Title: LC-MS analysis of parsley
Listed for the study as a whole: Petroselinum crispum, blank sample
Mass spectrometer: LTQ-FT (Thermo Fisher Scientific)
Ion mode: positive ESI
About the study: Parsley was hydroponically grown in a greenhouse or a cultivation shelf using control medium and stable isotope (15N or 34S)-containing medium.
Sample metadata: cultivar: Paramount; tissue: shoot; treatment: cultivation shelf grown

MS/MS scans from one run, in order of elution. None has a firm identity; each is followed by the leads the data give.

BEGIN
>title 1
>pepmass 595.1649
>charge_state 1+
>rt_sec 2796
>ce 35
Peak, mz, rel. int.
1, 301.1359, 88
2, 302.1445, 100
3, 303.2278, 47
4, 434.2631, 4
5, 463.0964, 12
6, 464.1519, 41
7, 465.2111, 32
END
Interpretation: Tentative composition C27H31O15+. A better scan would help confirm this. Much of the strong signal is not assigned to this ion.

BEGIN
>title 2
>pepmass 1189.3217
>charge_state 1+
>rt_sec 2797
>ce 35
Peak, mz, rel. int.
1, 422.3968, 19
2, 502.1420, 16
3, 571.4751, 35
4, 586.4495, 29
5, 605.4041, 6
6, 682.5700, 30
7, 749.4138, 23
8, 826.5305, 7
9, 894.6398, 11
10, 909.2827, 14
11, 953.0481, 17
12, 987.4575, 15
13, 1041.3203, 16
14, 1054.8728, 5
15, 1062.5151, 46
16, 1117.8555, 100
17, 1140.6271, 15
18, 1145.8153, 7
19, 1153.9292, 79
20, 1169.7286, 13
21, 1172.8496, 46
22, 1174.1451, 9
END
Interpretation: Tentative composition C54H61O30+. A better scan would help confirm this. Much of the strong signal is not assigned to this ion.

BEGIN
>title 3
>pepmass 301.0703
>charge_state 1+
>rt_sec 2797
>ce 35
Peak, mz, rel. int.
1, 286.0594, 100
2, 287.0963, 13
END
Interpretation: Tentative composition C16H13O6+. A better scan would help confirm this. Much of the strong signal is not assigned to this ion.

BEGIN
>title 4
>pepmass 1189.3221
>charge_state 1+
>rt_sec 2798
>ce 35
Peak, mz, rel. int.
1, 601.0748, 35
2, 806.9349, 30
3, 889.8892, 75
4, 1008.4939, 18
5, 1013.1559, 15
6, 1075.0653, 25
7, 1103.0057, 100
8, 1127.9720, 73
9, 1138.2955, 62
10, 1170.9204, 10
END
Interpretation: Tentative composition C54H61O30+. A better scan would help confirm this. Much of the strong signal is not assigned to this ion.

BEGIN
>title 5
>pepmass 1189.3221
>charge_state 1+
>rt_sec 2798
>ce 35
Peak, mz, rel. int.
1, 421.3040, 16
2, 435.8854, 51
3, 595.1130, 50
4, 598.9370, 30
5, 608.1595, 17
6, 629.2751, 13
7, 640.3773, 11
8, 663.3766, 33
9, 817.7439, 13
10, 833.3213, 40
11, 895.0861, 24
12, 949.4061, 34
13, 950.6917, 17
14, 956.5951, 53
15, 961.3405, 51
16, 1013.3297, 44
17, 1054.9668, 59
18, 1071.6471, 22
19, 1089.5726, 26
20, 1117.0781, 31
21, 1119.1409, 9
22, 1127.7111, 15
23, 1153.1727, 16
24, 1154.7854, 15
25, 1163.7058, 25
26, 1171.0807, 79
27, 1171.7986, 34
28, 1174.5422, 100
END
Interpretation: Tentative composition C54H61O30+. Much of the strong signal is not assigned to this ion.

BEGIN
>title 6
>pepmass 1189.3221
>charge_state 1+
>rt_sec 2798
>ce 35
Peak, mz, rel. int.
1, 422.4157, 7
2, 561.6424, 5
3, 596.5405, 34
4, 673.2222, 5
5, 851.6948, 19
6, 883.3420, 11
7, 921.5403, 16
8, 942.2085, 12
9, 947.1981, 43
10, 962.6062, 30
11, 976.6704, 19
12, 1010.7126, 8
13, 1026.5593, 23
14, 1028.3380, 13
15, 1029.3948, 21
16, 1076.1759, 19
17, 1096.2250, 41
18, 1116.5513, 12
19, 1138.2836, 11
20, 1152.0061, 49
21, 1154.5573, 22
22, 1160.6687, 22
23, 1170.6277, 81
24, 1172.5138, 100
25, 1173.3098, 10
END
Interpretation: Tentative composition C54H61O30+. A better scan would help confirm this. Much of the strong signal is not assigned to this ion.

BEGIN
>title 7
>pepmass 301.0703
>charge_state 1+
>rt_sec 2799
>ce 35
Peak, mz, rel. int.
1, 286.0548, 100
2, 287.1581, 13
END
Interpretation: Tentative composition C16H13O6+. A better scan would help confirm this. Much of the strong signal is not assigned to this ion.

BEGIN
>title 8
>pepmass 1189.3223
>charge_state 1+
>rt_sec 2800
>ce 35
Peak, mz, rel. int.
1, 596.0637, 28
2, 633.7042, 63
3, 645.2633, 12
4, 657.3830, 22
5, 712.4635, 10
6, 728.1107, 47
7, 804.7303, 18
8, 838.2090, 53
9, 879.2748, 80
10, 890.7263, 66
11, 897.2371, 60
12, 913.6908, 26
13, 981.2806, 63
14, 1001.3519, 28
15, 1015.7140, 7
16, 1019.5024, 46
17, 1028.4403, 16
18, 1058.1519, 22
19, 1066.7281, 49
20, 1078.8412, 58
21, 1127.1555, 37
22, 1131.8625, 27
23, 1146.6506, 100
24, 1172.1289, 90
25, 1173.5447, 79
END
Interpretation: Tentative composition C54H61O30+. Much of the strong signal is not assigned to this ion.
